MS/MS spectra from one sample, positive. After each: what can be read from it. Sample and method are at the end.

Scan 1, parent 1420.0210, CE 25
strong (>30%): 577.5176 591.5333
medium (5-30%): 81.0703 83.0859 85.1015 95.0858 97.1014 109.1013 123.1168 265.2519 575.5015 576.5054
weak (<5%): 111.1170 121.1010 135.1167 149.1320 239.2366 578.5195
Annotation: Small ions: 123.1168 C9H15+, 109.1013 C8H13+, 97.1014 C7H13+, 95.0858 C7H11+, 85.1015 C6H13+, 83.0859 C6H11+, 81.0703 C6H9+. Retention time: 17.1 min.

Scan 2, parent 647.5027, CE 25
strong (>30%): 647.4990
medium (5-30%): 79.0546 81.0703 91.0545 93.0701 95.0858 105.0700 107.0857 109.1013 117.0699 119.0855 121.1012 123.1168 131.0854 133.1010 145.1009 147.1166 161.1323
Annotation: Small ions: 161.1323 C12H17+, 147.1166 C11H15+, 145.1009 C11H13+, 133.1010 C10H13+, 131.0854 C10H11+, 123.1168 C9H15+, 121.1012 C9H13+, 119.0855 C9H11+, 117.0699 C9H9+, 109.1013 C8H13+, 107.0857 C8H11+, 105.0700 C8H9+, 95.0858 C7H11+, 93.0701 C7H9+, 91.0545 C7H7+, 81.0703 C6H9+, 79.0546 C6H7+. Possible markers: 91.0545 (benzyl or tropylium). Retention time: 17.1 min.

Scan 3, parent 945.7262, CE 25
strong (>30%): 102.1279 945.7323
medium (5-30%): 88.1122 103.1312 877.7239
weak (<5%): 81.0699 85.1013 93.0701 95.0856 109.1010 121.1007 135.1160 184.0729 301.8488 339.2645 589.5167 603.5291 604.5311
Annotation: Small ions: 102.1279 C6H16N+, 88.1122 C5H14N+. Retention time: 17.2 min.

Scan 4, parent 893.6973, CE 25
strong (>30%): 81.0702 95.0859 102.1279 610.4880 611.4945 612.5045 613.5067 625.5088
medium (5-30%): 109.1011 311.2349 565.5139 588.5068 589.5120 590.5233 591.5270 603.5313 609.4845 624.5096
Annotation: Tentative composition C55H98KO6+. This ion alone may not settle the call. Retention time: 17.2 min.

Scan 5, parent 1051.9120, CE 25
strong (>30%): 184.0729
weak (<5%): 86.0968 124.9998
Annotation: C63H124N2O7P+; most likely C63H120NO7P as [M+NH4]+. No structure assigned. Retention time: 17.1 min.
Chance of each structure for C63H123N2O7P [M+H]+: CCCCCCCCC=CCCCCCCCCCCCCCC(=O)OC(C=CCCCCCCCCCCCCC)C(COP(=O)([O-])OCC[N+](C)(C)C)NC(=O)CCCCCCCCCCCCCCC, p=0.06; CCCCCCCCC=CCCCCCCCCCCCC(=O)OC(C=CCCCCCCCCCCCCC)C(COP(=O)([O-])OCC[N+](C)(C)C)NC(=O)CCCCCCCCCCCCCCCCC, p=0.04; something else, p=0.90
Peak formulas, by exact mass: 184.0729 = C5H15NO4P+

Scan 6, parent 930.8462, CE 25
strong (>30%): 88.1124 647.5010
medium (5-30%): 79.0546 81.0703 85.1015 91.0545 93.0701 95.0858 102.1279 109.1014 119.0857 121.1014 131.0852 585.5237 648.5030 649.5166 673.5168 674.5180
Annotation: Tentative composition C59H112NO6+. The spectrum may be mixed. Retention time: 17.1 min.
Peak formulas, by exact mass: 79.0546 = C6H7+; 81.0703 = C6H9+; 85.1015 = C6H13+; 91.0545 = C7H7+; 93.0701 = C7H9+; 95.0858 = C7H11+; 109.1014 = C8H13+; 119.0857 = C9H11+; 121.1014 = C9H13+; 131.0852 = C10H11+; 585.5237 = C39H69O3+

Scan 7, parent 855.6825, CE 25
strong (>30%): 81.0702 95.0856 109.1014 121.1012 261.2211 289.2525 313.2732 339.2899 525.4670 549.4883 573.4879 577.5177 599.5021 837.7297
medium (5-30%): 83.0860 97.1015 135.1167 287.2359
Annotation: Tentative composition C52H96KO6+. Retention time: 17.1 min.
Peak formulas, by exact mass: 81.0702 = C6H9+; 83.0860 = C6H11+; 95.0856 = C7H11+; 97.1015 = C7H13+; 109.1014 = C8H13+; 121.1012 = C9H13+; 135.1167 = C10H15+; 261.2211 = C18H29O+; 289.2525 = C20H33O+; 313.2732 = C19H37O3+; 339.2899 = C21H39O3+; 525.4670 = C36H61O2+; 549.4883 = C35H65O4+; 573.4879 = C37H65O4+; 577.5177 = C37H69O4+; 599.5021 = C39H67O4+

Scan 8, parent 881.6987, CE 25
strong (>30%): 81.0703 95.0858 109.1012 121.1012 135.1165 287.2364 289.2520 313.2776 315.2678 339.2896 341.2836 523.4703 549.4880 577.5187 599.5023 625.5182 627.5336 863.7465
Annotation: Tentative composition C54H98KO6+. Retention time: 17.1 min.
Peak formulas, by exact mass: 81.0703 = C6H9+; 95.0858 = C7H11+; 109.1012 = C8H13+; 121.1012 = C9H13+; 135.1165 = C10H15+; 287.2364 = C20H31O+; 289.2520 = C20H33O+; 315.2678 = C22H35O+; 339.2896 = C21H39O3+; 341.2836 = C24H37O+; 549.4880 = C35H65O4+; 577.5187 = C37H69O4+; 599.5023 = C39H67O4+; 627.5336 = C41H71O4+

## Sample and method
Species: Homo sapiens
MS platform: ABI Sciex 6600 TripleTOF
This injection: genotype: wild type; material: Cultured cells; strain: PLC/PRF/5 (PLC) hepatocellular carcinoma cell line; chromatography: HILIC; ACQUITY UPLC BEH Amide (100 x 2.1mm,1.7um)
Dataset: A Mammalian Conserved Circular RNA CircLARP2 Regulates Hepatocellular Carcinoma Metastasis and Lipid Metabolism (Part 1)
